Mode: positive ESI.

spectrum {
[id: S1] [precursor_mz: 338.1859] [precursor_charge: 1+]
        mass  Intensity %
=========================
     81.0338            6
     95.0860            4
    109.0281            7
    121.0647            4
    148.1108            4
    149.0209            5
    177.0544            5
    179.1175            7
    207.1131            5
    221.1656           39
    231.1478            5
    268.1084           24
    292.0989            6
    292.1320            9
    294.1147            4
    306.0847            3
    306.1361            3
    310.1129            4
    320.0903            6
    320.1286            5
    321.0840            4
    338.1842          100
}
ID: By mass alone: 95.0860 C7H11+, 81.0338 C5H5O+. Ranked ion formulas (unconfirmed): C20H24N3O2+ (44% of fragment height). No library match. RT 11.2 min.

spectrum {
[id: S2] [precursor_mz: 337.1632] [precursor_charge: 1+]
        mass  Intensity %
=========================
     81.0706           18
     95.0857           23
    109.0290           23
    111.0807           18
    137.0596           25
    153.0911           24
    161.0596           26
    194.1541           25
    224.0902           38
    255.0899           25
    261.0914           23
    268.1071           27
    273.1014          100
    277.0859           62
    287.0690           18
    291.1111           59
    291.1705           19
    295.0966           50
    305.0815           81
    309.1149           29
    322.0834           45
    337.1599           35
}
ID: By mass alone: 111.0807 C7H11O+, 109.0290 C6H5O2+, 95.0857 C7H11+, 81.0706 C6H9+. Formula: undetermined. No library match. RT 11.2 min.

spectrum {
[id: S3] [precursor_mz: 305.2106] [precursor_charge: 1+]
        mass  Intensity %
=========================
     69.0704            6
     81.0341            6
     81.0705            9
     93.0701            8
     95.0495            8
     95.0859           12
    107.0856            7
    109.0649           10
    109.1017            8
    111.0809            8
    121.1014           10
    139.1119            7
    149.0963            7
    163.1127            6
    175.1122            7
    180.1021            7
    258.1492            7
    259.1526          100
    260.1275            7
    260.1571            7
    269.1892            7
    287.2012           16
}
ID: Likely formula C19H28O3 ([M+H]+, ion C19H29O3+). RT 11.2 min.

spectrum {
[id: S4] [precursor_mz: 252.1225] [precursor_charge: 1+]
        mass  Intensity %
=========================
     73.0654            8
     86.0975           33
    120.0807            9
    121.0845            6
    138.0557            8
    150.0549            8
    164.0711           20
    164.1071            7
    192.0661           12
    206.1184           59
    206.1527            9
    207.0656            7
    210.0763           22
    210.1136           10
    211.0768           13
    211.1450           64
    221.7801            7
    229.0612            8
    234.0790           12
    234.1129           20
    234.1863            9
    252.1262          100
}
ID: Mass differences fit H2O to 234.1129, C2H2O to 210.1136, C3H6 to 210.0763, CH2O2 to 206.1184. By mass alone: 138.0557 C7H8NO2+, 73.0654 C4H9O+. Formula: undetermined. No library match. RT 11.2 min.

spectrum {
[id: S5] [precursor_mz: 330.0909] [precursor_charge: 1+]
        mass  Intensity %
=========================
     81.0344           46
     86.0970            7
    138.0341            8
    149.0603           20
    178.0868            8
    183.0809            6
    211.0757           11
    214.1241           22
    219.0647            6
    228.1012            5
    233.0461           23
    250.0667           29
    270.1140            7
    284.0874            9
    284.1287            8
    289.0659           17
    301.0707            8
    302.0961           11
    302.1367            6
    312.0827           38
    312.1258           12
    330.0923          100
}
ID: Probably not a sample metabolite as such: calcium adduct ion, CaC12H22N2O4S+. RT 11.3 min.

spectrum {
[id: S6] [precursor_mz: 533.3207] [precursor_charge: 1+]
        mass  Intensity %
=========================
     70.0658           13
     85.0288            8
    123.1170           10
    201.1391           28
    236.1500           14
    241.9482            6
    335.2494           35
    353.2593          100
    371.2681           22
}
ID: Mass differences fit C6H12O6 to 353.2593. By mass alone: 123.1170 C9H15+, 85.0288 C4H5O2+, 70.0658 C4H8N+. Ranked ion formulas (unconfirmed): C29H45N2O7+ (94% of fragment height). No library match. RT 11.2 min.

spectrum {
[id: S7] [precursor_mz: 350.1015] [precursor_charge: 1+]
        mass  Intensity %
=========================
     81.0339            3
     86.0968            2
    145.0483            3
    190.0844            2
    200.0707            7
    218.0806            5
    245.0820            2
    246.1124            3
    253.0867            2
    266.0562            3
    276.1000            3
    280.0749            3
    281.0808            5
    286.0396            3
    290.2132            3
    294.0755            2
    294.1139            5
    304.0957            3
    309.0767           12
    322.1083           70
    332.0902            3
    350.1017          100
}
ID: Mass differences fit CO to 322.1083. Formula: undetermined. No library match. RT 11.1 min.

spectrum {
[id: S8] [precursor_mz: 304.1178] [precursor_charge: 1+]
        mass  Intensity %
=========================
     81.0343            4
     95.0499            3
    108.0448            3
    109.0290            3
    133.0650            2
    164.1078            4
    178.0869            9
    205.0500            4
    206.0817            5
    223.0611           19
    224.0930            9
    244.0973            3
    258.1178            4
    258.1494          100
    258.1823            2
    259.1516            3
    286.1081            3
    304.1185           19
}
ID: Ion formula C16H18NO5+; adduct and structure open. This ion alone may not settle the call. Some main peaks are unassigned, so the spectrum may be mixed. RT 11.2 min.

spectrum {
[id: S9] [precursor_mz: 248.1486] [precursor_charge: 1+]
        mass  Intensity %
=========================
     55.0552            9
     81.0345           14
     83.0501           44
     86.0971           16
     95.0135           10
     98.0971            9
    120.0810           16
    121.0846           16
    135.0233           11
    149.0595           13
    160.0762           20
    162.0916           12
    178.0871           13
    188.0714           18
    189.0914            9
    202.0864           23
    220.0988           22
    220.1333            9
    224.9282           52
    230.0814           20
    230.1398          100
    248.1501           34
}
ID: Mass differences fit H2O to 230.1398, C6H10O5 to 86.0971. By mass alone: 120.0810 C8H10N+, 98.0971 C6H12N+, 86.0971 C5H12N+. Possible markers: 120.0810 (phenylalanine immonium), 86.0971 (leucine or isoleucine immonium). Formula: undetermined. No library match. RT 11.2 min.

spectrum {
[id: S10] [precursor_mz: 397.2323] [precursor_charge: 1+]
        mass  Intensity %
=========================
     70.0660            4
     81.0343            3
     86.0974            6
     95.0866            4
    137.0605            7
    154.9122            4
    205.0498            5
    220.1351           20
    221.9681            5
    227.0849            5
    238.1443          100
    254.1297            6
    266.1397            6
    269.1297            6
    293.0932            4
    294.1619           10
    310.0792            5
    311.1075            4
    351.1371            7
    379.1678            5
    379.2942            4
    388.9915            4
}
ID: By mass alone: 137.0605 C8H9O2+, 86.0974 C5H12N+. Formula: undetermined. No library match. RT 11.2 min.

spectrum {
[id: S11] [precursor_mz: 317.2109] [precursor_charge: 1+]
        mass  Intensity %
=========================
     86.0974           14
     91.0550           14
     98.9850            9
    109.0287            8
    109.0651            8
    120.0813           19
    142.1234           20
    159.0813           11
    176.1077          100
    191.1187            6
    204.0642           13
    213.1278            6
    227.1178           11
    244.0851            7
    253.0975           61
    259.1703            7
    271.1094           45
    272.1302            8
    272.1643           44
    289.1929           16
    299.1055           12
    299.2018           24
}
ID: Mass differences fit H2O to 299.2018. By mass alone: 142.1234 C8H16NO+, 109.0651 C7H9O+, 109.0287 C6H5O2+, 91.0550 C7H7+. Formula: undetermined. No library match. RT 11.2 min.

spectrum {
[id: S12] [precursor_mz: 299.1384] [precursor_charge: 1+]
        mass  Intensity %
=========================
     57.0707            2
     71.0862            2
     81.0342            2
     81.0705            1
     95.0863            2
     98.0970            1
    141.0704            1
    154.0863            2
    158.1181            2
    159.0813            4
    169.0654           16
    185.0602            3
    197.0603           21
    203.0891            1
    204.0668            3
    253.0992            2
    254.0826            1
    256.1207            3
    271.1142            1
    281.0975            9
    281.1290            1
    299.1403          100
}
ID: By mass alone: 158.1181 C8H16NO2+, 141.0704 C11H9+, 98.0970 C6H12N+, 95.0863 C7H11+, 81.0705 C6H9+, 81.0342 C5H5O+, 71.0862 C5H11+, 57.0707 C4H9+. Formula: undetermined. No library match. RT 11.2 min.

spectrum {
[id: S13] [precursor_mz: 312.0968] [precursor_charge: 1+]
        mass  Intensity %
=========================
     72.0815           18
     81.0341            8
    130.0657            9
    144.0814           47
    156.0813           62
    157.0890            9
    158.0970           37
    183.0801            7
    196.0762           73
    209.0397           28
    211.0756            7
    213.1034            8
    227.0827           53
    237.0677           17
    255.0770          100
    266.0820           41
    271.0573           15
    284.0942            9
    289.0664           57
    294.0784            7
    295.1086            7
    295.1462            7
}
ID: By mass alone: 158.0970 C11H12N+, 156.0813 C11H10N+, 144.0814 C10H10N+, 130.0657 C9H8N+, 81.0341 C5H5O+, 72.0815 C4H10N+. Formula: undetermined. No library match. RT 11.2 min.

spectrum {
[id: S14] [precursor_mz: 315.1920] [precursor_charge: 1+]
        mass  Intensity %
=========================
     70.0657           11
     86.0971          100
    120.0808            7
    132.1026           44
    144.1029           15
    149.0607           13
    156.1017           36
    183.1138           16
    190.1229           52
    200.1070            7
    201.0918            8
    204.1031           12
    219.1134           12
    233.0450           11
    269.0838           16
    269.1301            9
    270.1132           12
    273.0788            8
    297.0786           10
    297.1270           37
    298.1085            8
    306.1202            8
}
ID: Tentative composition C15H27N2O5+. RT 11.2 min.
Peak formulas, by exact mass: 70.0657: C4H8N+; 86.0971: C5H12N+; 120.0808: C8H10N+; 132.1026: C6H14NO2+; 144.1029: C7H14NO2+; 149.0607: C9H9O2+; 156.1017: C8H14NO2+; 183.1138: C9H15N2O2+; 190.1229: C12H16NO+; 200.1070: C13H14NO+; 201.0918: C13H13O2+; 204.1031: C12H14NO2+; 219.1134: C12H15N2O2+

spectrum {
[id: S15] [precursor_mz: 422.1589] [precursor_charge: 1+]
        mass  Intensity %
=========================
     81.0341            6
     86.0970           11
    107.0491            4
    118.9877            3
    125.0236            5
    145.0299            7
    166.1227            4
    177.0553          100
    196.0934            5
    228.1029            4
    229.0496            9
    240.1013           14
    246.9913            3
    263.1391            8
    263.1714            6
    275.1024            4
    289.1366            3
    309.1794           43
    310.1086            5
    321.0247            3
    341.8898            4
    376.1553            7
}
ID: By mass alone: 86.0970 C5H12N+, 81.0341 C5H5O+. Formula: undetermined. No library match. RT 11.1 min.

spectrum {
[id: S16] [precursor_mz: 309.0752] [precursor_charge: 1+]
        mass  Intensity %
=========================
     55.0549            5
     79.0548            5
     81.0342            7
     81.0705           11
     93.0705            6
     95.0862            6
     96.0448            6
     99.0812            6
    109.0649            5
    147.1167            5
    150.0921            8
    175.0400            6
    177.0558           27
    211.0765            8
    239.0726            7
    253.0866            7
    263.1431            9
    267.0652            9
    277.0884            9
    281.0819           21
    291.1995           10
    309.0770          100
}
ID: Tentative composition C18H13O5+. RT 11.2 min.

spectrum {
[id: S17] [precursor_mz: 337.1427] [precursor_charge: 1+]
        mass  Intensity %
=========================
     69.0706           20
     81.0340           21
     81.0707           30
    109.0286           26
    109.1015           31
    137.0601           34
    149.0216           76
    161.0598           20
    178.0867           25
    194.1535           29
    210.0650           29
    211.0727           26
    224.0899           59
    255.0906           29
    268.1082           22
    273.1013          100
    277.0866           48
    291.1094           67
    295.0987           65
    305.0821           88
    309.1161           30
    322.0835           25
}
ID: By mass alone: 109.1015 C8H13+, 109.0286 C6H5O2+, 81.0707 C6H9+, 81.0340 C5H5O+, 69.0706 C5H9+. Formula: undetermined. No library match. RT 11.2 min.

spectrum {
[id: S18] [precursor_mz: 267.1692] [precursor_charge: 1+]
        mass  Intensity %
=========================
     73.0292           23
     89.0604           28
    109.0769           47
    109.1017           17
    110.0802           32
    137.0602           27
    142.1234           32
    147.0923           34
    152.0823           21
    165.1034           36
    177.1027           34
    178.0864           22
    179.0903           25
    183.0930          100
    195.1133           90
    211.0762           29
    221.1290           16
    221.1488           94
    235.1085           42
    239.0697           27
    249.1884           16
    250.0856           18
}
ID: Mass differences fit C2H6O to 221.1290. By mass alone: 147.0923 C9H11N2+, 142.1234 C8H16NO+, 109.1017 C8H13+, 109.0769 C6H9N2+, 89.0604 C4H9O2+, 73.0292 C3H5O2+. Possible markers: 89.0604 (polyethylene glycol unit). Formula: undetermined. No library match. RT 11.2 min.

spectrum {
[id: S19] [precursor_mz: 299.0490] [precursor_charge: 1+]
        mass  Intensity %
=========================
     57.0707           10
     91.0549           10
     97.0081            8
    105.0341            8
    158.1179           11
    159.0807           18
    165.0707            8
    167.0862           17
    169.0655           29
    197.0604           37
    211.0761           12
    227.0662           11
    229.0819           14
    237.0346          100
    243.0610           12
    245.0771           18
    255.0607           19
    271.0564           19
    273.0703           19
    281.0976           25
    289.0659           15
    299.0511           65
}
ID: Mass differences fit CO to 271.0564, CO2 to 255.0607. By mass alone: 91.0549 C7H7+. Ranked ion formulas (unconfirmed): C15H11N2O3S+ (51% of fragment height). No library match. RT 11.2 min.

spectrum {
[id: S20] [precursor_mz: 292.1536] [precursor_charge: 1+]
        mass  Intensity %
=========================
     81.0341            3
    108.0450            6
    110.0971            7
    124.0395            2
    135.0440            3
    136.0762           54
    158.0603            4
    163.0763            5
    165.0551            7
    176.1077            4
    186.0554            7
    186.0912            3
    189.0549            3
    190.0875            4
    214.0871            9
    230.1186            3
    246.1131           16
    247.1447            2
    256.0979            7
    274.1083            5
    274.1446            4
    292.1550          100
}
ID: Probably not a sample metabolite as such: calcium adduct ion, CaC10H26N3O4+. RT 11.2 min.

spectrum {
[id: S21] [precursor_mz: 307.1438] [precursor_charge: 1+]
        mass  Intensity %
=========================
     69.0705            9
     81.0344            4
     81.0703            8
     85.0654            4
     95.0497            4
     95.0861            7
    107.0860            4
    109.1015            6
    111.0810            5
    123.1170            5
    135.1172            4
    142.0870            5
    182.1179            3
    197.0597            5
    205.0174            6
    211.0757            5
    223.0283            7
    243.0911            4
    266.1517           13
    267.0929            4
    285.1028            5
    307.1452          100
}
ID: Tentative composition C19H19N2O2+. This spectrum alone may not be enough to confirm it. RT 11.2 min.
Peak formulas, by exact mass: 69.0705: C5H9+; 81.0344: C5H5O+; 81.0703: C6H9+; 85.0654: C5H9O+; 95.0497: C6H7O+; 95.0861: C7H11+; 107.0860: C8H11+; 109.1015: C8H13+; 111.0810: C7H11O+; 142.0870: C7H12NO2+; 197.0597: C13H9O2+; 211.0757: C14H11O2+; 307.1452: C19H19N2O2+ (precursor)

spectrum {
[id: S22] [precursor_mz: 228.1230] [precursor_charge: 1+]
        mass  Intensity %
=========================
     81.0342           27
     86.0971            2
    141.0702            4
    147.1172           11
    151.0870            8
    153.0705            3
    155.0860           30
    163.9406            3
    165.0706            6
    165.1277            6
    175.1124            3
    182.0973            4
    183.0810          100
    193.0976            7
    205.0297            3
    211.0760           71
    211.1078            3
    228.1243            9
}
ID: By mass alone: 165.1277 C11H17O+, 151.0870 C8H11N2O+, 81.0342 C5H5O+. Formula: undetermined. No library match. RT 11.2 min.

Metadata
Source given for the study: cereal vinegar sediment (food)
Mass spectrometer: Q Exactive HF-X
Run details: method: positive mode, HSS T3, Q Exactive HF-X; extract: 80% methanol; material: cereal vinegar sediment
Project: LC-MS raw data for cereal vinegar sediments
Tags: cereal vinegar sediment, LC-MS
MassIVE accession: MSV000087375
